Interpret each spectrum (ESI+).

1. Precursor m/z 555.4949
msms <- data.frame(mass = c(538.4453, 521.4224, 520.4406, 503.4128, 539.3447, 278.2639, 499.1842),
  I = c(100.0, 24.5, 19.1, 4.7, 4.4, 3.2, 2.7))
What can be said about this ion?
Best ion formula, uncertain: C36H63N2O2+. Another ion of the same compound would help confirm this. Retention time: 11.2 min.

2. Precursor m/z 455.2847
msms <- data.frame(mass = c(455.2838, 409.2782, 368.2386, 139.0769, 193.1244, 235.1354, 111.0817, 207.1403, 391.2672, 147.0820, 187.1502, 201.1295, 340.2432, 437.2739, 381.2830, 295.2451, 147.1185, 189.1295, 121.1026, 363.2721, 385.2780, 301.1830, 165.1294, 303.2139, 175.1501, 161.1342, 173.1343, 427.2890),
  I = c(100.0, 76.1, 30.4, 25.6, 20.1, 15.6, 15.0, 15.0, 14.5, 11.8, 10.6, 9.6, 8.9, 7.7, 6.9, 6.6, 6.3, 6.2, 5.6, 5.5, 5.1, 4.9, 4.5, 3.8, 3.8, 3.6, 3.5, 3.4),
  label = c("C28H39O5+ (precursor)", "C27H37O3+ (loss of CH2O2)", NA, "C8H11O2+", "C12H17O2+", "C14H19O3+", "C7H11O+", "C13H19O2+", "C27H35O2+ (loss of CH2O2 + H2O)", "C10H11O+", "C14H19+", "C14H17O+", NA, "C28H37O4+ (loss of H2O)", "C26H37O2+ (loss of C2H2O3)", "C22H31+", "C11H15+", "C13H17O+", "C9H13+", "C26H35O+ (loss of C2H4O4)", "C25H37O3+ (loss of C3H2O2)", "C19H25O3+", "C11H17O+", "C23H27+", "C13H19+", "C12H17+", "C13H17+", "C27H39O4+ (loss of CO)"))
Best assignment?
Best ion formula, uncertain: C28H39O5+. Confidence 0.87. Retention time: 11.3 min.

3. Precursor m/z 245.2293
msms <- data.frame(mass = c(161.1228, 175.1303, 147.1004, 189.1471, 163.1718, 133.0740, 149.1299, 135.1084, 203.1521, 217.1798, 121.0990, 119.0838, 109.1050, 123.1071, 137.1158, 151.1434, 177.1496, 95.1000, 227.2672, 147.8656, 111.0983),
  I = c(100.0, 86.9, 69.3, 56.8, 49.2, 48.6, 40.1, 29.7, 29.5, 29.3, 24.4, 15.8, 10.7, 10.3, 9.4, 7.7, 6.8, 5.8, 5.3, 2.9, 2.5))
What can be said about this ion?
Best ion formula, uncertain: C18H29+. This scan alone may not settle the call. Some main peaks are unassigned, so the spectrum may be mixed. Retention time: 11.4 min.

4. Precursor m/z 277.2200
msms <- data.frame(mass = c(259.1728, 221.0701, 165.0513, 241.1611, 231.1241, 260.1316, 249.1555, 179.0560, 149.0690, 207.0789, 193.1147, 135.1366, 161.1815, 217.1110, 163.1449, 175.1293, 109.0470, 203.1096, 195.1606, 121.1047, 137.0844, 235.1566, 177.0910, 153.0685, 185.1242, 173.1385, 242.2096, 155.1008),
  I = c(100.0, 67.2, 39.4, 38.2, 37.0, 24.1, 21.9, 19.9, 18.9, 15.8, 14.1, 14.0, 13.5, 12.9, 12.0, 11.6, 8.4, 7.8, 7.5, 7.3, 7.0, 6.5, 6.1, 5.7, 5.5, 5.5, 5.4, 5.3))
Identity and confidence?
Best ion formula, uncertain: C18H29O2+. This scan alone may not settle the call. Some main peaks are unassigned, so the spectrum may be mixed. Retention time: 11.5 min.

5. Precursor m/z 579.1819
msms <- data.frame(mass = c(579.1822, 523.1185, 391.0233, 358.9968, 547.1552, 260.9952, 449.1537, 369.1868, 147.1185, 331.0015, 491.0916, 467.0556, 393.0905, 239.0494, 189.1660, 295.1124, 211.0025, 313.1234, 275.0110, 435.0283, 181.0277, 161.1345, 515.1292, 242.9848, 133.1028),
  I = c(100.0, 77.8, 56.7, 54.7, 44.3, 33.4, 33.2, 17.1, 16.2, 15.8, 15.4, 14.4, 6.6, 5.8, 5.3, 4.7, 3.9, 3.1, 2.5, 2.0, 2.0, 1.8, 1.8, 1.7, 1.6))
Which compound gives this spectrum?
Mass differences fit CH4O to 547.1552, C4H8 to 523.1185. Retention time: 11.6 min.

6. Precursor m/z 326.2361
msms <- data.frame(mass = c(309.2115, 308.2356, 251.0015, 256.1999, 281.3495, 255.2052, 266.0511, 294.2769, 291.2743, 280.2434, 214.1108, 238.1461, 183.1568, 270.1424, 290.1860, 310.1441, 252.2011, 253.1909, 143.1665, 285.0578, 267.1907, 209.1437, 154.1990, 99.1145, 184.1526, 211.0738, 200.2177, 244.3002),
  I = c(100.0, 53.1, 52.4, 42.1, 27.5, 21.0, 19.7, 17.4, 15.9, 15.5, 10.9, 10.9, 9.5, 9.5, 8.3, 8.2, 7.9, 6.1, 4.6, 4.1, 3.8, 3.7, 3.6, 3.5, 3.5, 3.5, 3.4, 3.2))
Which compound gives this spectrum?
Best ion formula, uncertain: C18H32NO4+. This scan alone may not settle the call. Some main peaks are unassigned, so the spectrum may be mixed. Retention time: 11.6 min.

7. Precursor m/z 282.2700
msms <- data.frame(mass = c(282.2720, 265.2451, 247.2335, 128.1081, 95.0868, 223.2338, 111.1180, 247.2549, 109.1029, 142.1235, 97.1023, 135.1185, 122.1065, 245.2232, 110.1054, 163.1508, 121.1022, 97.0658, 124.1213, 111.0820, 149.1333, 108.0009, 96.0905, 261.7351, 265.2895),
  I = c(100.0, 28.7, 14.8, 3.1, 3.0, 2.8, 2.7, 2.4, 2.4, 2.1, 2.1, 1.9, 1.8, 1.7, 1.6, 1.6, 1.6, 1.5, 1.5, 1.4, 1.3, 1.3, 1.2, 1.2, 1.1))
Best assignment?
Mass differences fit NH3 to 265.2451, H2O + NH3 to 247.2335. Retention time: 11.7 min.

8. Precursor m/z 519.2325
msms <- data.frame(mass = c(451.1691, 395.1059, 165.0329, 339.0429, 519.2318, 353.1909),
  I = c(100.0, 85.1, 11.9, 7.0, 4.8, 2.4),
  label = c("C19H33O8P2+ (loss of C5H8)", "C15H25O8P2+", "C5H10O4P+", "C11H17O8P2+", "C24H41O8P2+ (precursor)", NA))
Identity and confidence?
Best ion formula, uncertain: C24H41O8P2+. Confidence 0.56. Retention time: 11.8 min.
Ranked candidates for C24H40O8P2 [M+H]+: 0.15 CC1(C)COP(=O)(Oc2cc(C(C)(C)C)c(OP3(=O)OCC(C)(C)CO3)cc2C(C)(C)C)OC1 (in silico) | 0.85 not listed

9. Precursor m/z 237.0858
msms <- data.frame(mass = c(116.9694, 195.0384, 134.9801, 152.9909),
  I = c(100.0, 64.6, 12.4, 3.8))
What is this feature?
Likely calcium adduct ion: CaC8H21O3S+. Confidence 0.93. Retention time: 11.8 min.

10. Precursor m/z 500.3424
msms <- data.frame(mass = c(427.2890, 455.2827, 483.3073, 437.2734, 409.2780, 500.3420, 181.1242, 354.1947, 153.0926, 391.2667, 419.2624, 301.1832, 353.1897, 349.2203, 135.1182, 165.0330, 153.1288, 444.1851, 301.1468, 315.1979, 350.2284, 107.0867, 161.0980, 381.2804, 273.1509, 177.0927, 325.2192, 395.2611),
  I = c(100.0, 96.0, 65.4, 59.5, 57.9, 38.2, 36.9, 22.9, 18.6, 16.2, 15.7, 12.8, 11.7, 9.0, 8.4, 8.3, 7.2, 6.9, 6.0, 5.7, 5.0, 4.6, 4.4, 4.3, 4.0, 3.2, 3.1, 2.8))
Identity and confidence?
Mass differences fit C2H7N to 455.2827, C3H9NO2 to 409.2780. Retention time: 11.9 min.

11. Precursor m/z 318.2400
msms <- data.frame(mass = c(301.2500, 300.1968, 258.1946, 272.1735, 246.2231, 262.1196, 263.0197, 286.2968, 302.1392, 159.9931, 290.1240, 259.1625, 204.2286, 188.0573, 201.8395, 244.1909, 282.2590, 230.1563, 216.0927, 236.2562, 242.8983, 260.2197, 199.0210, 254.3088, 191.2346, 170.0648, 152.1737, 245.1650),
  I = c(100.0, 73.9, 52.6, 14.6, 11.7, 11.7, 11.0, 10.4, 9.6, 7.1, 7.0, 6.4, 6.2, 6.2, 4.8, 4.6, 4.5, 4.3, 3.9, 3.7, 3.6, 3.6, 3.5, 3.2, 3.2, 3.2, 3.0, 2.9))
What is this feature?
Best ion formula, uncertain: C18H33NNaO2+. Another ion of the same compound would help confirm this. Retention time: 12.0 min.

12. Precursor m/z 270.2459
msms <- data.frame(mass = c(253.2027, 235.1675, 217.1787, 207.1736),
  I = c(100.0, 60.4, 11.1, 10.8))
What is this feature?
Best ion formula, uncertain: C16H32NO2+. Retention time: 12.1 min.

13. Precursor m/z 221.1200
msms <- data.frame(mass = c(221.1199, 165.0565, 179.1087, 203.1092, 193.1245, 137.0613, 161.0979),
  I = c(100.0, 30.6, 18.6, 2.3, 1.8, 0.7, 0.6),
  label = c("C13H17O3+ (precursor)", "C9H9O3+ (loss of C4H8)", "C11H15O2+ (loss of C2H2O)", "C13H15O2+ (loss of H2O)", "C12H17O2+ (loss of CO)", NA, NA))
What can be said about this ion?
Likely formula C13H16O3 ([M+H]+, ion C13H17O3+). Confidence 0.80. Retention time: 12.1 min.

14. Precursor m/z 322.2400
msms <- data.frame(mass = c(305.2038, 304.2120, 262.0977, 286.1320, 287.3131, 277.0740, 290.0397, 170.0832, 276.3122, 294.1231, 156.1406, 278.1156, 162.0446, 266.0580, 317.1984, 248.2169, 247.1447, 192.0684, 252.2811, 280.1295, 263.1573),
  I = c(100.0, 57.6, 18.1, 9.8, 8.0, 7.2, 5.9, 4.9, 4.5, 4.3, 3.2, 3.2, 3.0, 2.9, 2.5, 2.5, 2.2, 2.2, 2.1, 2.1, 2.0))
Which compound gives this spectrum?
The ion is C19H32NO3+. This scan alone may not settle the call. Some main peaks are unassigned, so the spectrum may be mixed. Retention time: 12.2 min.

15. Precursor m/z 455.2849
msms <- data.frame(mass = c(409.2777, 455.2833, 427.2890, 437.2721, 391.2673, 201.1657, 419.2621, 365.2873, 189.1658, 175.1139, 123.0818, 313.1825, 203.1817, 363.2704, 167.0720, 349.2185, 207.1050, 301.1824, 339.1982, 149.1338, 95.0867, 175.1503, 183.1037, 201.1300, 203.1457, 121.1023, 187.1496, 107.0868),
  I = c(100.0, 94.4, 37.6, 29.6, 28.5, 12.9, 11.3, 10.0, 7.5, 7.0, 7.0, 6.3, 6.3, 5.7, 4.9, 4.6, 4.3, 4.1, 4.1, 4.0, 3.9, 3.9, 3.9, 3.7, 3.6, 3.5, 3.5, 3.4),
  label = c("C27H37O3+ (loss of CH2O2)", "C28H39O5+ (precursor)", "C27H39O4+ (loss of CO)", "C28H37O4+ (loss of H2O)", "C27H35O2+ (loss of CH2O2 + H2O)", "C15H21+", "C28H35O3+ (loss of 2 H2O)", "C26H37O+ (loss of C2H2O4)", "C14H21+", "C12H15O+", "C8H11O+", "C20H25O3+", "C15H23+", "C26H35O+ (loss of C2H4O4)", "C9H11O3+", "C24H29O2+", "C12H15O3+", "C19H25O3+", "C22H27O3+", "C11H17+", NA, NA, NA, NA, NA, NA, NA, NA))
Best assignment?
Best ion formula, uncertain: C28H39O5+. Confidence 0.76. Retention time: 12.3 min.

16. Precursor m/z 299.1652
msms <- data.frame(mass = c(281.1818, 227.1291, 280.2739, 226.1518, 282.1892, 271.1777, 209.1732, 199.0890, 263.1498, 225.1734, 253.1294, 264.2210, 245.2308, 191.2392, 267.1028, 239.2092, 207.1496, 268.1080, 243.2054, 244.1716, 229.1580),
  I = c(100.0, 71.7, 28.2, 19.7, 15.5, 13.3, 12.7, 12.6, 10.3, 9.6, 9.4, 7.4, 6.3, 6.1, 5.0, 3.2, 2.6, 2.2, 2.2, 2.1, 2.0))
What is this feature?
The ion is C17H24NaO3+. Another ion of the same compound would help confirm this. Some main peaks are unassigned, so the spectrum may be mixed. Retention time: 12.3 min.

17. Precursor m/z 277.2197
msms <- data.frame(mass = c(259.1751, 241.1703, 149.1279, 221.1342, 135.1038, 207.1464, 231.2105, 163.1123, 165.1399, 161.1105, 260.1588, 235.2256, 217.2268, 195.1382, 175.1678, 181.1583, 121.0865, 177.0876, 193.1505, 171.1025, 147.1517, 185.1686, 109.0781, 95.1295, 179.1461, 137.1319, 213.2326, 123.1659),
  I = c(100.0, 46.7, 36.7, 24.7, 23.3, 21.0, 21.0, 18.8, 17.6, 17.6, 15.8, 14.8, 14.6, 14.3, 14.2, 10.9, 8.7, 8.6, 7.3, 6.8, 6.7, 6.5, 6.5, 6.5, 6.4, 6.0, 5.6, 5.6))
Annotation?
Best ion formula, uncertain: C18H29O2+. This scan alone may not settle the call. Some main peaks are unassigned, so the spectrum may be mixed. Retention time: 12.6 min.

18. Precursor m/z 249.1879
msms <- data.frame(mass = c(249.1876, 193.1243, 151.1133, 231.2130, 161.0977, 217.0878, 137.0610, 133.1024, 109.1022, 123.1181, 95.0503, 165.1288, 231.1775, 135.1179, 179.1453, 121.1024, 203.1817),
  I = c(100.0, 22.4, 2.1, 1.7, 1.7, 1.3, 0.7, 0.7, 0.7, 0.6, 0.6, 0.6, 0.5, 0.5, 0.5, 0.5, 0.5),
  label = c("C16H25O2+ (precursor)", "C12H17O2+ (loss of C4H8)", "C10H15O+ (loss of C6H10O)", NA, "C11H13O+ (loss of C5H12O)", NA, NA, NA, NA, NA, NA, NA, NA, NA, NA, NA, NA))
Annotation?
Tentatively 3',5'-Bis(tert-butyl)-4'-hydroxyacetophenone, CC(=O)c1cc(C(C)(C)C)c(O)c(C(C)(C)C)c1 (C16H24O2, [M+H]+). Confidence 0.69. Retention time: 12.6 min.
Ranked candidates for C16H24O2 [M+H]+: 0.69 3',5'-Bis(tert-butyl)-4'-hydroxyacetophenone, CC(=O)c1cc(C(C)(C)C)c(O)c(C(C)(C)C)c1 | 0.03 1-(3,5-ditert-butyl-2-hydroxyphenyl)ethanone, CC(=O)c1cc(C(C)(C)C)cc(C(C)(C)C)c1O | 0.03 7-tert-butyl-2,2,8-trimethyl-3,4-dihydrochromen-6-ol, Cc1c2c(cc(O)c1C(C)(C)C)CCC(C)(C)O2 | 0.25 not listed

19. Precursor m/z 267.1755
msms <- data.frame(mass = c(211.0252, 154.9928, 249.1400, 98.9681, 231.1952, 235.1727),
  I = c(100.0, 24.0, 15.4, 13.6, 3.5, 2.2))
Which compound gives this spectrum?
Best ion formula, uncertain: C12H28O4P+. This scan alone may not settle the call. Some main peaks are unassigned, so the spectrum may be mixed. Retention time: 12.8 min.

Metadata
Species: Mus musculus
MS platform: LTQ Orbitrap Velos
Preparation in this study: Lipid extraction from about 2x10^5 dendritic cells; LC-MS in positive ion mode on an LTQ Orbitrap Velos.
Run details: material: dendritic cells; method: lipidomics, positive mode, LTQ Orbitrap Velos; treatment: West Nile virus wild type (WNV-NY); time: 12 h
Data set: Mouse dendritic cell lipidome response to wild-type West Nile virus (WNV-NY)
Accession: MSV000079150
